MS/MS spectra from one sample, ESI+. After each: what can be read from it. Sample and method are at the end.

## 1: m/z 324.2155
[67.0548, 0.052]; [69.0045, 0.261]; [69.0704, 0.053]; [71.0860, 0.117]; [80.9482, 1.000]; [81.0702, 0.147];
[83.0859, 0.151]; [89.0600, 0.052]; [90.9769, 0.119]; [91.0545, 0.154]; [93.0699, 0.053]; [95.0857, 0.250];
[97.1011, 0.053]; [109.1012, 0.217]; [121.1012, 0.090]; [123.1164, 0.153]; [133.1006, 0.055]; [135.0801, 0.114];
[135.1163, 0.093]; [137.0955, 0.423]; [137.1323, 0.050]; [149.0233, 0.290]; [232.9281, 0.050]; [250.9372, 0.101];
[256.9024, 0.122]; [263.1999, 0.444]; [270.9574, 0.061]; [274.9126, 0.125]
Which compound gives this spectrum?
Ion formula probably C18H30NO4+. (p = 0.60). tR 3.0 min.

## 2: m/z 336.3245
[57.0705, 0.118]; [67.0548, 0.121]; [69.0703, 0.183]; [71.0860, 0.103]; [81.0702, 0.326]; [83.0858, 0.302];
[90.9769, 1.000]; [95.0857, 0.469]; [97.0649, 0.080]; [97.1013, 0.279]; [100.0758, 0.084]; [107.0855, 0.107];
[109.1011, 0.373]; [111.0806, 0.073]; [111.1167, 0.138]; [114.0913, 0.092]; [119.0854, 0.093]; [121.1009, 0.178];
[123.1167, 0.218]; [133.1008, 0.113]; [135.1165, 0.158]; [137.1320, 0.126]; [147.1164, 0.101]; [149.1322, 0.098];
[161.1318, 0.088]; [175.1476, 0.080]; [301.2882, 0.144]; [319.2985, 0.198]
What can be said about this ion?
Precursor loses NH3 to 319.2985, H2O + NH3 to 301.2882. Ion formula probably C22H42NO+. (p = 0.72). tR 3.0 min.

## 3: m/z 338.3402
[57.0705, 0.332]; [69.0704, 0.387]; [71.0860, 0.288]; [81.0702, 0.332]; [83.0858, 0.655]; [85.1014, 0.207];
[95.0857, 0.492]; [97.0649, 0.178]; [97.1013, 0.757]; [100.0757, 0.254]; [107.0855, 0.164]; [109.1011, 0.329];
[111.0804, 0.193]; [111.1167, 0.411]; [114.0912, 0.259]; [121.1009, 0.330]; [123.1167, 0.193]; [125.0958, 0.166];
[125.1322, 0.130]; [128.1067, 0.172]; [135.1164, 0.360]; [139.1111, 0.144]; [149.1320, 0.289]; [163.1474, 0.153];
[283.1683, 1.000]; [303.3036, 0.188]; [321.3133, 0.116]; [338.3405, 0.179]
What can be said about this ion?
Precursor loses H2O + NH3 to 303.3036. Ion formula C22H44NO+; adduct and structure open. Likely class: Fatty Acyls. (p = 1.00). tR 3.1 min.

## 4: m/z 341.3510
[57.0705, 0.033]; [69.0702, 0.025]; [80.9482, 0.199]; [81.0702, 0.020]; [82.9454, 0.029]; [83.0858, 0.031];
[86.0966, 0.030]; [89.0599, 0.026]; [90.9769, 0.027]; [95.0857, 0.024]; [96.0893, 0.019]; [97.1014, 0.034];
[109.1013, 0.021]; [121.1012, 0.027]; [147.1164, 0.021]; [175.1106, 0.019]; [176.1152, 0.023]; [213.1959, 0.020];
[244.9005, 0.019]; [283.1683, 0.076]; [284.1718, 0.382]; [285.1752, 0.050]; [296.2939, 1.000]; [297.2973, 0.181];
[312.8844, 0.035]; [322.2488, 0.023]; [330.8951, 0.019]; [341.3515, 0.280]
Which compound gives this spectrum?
Precursor loses C2H7N to 296.2939. Tentatively N-[3-(dimethylamino)propyl]hexadecanamide, CCCCCCCCCCCCCCCC(=O)NCCCN(C)C or a related isomer (C21H44N2O, [M+H]+). (p = 0.57). tR 3.1 min.
Structure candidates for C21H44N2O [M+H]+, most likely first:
  N-[3-(dimethylamino)propyl]hexadecanamide, CCCCCCCCCCCCCCCC(=O)NCCCN(C)C: 0.57
  something else: 0.43

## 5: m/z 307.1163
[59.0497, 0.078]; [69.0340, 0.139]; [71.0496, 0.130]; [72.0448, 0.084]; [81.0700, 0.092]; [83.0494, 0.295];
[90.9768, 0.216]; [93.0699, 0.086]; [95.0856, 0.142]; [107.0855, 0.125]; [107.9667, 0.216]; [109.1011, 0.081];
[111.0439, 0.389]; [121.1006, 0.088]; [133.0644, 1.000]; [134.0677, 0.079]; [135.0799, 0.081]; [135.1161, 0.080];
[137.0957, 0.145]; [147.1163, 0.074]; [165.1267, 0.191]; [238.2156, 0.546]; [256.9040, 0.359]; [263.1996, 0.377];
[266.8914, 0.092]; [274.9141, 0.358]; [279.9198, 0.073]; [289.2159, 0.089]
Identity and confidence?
Ion formula probably C16H19O6+. (p = 0.53). tR 3.1 min.

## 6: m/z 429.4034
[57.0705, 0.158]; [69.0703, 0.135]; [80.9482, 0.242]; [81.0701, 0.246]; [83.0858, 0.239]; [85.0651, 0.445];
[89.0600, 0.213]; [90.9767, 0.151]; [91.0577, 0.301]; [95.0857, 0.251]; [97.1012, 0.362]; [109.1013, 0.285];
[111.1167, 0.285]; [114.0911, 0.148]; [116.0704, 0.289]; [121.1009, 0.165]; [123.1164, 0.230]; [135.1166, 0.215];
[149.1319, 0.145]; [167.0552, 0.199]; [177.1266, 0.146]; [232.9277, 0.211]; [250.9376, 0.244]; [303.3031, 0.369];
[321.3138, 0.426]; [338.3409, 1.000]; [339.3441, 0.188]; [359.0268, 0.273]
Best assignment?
Precursor loses C3H9NO2 to 338.3409. By mass alone: 116.0704 C5H10NO2+, 97.1012 C7H13+, 85.0651 C5H9O+. Tentative formulas, best first: C25H53N2O3+ 0.38. tR 3.1 min.

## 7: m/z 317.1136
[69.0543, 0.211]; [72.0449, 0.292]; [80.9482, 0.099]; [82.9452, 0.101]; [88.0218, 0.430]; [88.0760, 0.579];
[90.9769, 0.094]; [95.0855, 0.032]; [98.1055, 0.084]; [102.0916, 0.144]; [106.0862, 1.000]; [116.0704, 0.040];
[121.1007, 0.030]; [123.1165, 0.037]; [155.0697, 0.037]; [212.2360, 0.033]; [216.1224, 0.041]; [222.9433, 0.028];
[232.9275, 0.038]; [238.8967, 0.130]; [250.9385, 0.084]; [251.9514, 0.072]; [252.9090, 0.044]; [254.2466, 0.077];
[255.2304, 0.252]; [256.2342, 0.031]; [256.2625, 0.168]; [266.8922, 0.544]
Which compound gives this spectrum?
Ion formula probably C13H21N2O5S+. This spectrum alone may not be enough to confirm it. (p = 0.71). tR 3.1 min.

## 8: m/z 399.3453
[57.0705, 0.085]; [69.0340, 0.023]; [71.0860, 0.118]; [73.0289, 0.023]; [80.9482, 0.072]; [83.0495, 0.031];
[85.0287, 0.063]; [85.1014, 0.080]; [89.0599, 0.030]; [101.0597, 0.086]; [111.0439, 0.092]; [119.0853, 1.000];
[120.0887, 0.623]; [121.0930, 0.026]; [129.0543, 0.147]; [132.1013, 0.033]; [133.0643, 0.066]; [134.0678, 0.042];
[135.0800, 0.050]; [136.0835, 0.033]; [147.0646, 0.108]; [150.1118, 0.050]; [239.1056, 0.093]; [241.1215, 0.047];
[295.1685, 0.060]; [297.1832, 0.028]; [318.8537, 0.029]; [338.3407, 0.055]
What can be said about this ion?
Ion formula probably C24H47O4+. Likely class: Fatty Acyls. (p = 0.70). tR 3.1 min.

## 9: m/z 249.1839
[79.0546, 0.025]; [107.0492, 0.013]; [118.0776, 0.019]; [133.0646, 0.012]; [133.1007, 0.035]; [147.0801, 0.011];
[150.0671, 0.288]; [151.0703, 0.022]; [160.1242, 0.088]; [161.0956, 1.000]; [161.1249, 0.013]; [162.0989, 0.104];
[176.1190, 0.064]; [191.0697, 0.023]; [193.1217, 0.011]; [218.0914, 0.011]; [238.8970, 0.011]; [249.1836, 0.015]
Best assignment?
C16H25O2+; most likely C16H24O2 as [M+H]+. No structure assigned. (p = 0.86). tR 3.1 min.

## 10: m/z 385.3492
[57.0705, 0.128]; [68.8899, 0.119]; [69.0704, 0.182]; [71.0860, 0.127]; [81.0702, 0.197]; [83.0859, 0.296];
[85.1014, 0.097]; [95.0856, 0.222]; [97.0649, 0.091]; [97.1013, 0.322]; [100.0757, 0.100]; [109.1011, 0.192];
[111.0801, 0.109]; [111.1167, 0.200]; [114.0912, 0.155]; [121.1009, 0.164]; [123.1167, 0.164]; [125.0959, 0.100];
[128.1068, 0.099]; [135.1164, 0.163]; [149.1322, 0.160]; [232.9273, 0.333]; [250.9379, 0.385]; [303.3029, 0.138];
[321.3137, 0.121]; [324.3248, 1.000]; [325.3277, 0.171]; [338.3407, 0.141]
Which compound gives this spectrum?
Ion formula C23H46NO3+; adduct and structure open. The selected precursor is its M+1 isotope peak. (p = 0.96). tR 3.1 min.

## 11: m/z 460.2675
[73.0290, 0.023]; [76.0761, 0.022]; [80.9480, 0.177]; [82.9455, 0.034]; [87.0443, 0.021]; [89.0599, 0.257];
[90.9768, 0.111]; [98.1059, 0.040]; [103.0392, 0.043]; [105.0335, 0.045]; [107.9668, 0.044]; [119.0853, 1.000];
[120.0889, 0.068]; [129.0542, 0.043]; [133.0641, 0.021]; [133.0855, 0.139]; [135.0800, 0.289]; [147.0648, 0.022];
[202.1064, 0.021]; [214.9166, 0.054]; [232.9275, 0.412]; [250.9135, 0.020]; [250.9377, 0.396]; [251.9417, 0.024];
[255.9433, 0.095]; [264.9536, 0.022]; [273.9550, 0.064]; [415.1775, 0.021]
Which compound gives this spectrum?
By mass alone: 119.0853 C9H11+, 89.0599 C4H9O2+. Commonly read as 89.0599 (polyethylene glycol unit), though other structures fit. tR 3.1 min.

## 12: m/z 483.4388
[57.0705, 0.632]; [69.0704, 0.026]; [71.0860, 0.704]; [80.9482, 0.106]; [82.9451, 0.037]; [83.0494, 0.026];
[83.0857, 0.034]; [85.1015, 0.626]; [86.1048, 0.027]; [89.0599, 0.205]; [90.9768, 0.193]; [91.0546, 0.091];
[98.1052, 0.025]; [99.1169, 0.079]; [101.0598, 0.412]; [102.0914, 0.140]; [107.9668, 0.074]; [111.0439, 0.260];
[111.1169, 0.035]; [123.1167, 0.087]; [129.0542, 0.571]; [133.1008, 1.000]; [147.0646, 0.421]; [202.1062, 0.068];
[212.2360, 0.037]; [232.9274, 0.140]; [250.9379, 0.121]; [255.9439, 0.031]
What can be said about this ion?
Ion formula probably C30H59O4+. Likely class: Fatty Acyls. (p = 0.90). tR 3.1 min.

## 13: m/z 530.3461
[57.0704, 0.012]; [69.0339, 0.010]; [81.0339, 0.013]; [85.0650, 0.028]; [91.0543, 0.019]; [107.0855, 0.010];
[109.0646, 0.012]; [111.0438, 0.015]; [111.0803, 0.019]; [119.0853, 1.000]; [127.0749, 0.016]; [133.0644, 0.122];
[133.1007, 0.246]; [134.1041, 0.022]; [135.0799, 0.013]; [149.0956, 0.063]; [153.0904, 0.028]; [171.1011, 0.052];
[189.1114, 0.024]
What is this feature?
By mass alone: 133.1007 C10H13+, 119.0853 C9H11+. Tentative formulas, best first: C31H48NO6+ 0.86. tR 3.2 min.

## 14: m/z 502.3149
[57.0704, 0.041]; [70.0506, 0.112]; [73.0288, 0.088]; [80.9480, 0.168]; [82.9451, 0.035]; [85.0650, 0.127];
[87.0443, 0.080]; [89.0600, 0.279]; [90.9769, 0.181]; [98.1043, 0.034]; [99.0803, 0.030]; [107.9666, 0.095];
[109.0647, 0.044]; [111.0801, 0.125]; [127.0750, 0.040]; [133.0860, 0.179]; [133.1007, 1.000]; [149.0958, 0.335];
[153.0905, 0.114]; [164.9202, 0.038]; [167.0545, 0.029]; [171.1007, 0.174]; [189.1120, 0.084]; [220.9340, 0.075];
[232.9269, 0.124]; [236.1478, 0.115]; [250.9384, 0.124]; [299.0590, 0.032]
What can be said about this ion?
Likely CCCc1ccc(C2OC(C(O)CO)C3OC(c4ccc(CCC)cc4)OC(CCC)C3O2)cc1 (C29H40O6, [M+NH4]+). (p = 0.84). tR 3.2 min.
Structure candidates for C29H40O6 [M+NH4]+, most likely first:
  CCCc1ccc(C2OC(C(O)CO)C3OC(c4ccc(CCC)cc4)OC(CCC)C3O2)cc1: 0.84
  something else: 0.16

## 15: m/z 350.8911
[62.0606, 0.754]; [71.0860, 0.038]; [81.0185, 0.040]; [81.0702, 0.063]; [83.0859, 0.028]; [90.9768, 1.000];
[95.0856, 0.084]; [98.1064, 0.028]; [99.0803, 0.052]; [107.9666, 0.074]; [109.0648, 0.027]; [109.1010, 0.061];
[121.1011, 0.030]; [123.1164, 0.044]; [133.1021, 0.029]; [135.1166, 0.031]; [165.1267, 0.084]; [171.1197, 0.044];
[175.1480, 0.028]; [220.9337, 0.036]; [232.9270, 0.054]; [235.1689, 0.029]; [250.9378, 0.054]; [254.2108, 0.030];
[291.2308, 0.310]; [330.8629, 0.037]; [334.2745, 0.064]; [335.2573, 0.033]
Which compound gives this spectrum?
Likely inorganic or metal-containing ion. A better scan would help confirm this. (p = 0.78). tR 3.2 min.

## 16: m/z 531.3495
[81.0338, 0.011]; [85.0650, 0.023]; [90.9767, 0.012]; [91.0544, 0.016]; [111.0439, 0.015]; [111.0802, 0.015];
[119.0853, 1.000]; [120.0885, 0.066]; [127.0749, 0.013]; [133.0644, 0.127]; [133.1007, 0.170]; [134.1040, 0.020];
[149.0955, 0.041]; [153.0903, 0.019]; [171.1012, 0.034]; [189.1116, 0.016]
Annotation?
By mass alone: 133.1007 C10H13+, 119.0853 C9H11+. tR 3.2 min.

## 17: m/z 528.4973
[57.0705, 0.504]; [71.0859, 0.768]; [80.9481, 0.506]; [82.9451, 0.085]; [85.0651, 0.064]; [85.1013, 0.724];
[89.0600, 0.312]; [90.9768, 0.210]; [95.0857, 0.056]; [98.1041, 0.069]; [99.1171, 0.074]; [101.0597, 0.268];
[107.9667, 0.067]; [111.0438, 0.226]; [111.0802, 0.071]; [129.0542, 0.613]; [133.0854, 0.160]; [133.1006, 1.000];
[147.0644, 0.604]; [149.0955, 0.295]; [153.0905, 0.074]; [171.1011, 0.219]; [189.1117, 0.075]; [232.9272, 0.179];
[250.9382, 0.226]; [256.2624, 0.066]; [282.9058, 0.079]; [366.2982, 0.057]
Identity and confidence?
Ion formula probably C32H66NO4+. This ion alone may not settle the call. (p = 0.90). tR 3.2 min.

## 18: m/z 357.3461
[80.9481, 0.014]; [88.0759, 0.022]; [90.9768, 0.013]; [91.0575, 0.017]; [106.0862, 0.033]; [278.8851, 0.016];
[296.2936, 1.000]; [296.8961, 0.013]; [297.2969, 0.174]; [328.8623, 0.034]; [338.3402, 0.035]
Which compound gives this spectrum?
Ion formula probably C21H45N2O2+. (p = 0.65). tR 3.2 min.
Structure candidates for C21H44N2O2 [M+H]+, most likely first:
  3-(hexadecanoylamino)-N,N-dimethylpropan-1-amine oxide, CCCCCCCCCCCCCCCC(=O)NCCC[N+](C)(C)[O-]: 0.43
  something else: 0.57

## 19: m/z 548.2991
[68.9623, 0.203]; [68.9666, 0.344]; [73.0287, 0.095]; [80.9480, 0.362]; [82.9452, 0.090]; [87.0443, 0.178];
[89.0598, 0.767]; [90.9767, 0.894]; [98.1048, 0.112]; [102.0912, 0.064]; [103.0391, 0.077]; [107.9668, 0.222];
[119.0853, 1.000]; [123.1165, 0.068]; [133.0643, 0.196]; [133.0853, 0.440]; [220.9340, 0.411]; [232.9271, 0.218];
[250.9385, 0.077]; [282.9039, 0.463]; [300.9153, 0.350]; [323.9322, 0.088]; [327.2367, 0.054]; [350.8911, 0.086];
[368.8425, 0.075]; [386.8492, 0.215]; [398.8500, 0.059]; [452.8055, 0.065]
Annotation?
By mass alone: 119.0853 C9H11+, 89.0598 C4H9O2+, 87.0443 C4H7O2+. Commonly read as 89.0598 (polyethylene glycol unit), though other structures fit. tR 3.3 min.

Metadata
Source: Mus musculus
Mass spectrometer: Q Exactive Plus
Study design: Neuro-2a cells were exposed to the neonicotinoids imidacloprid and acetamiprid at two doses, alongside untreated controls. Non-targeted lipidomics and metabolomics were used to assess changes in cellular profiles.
Sample metadata: treatment: imidacloprid; material: cells; strain: Neuro-2a
Project: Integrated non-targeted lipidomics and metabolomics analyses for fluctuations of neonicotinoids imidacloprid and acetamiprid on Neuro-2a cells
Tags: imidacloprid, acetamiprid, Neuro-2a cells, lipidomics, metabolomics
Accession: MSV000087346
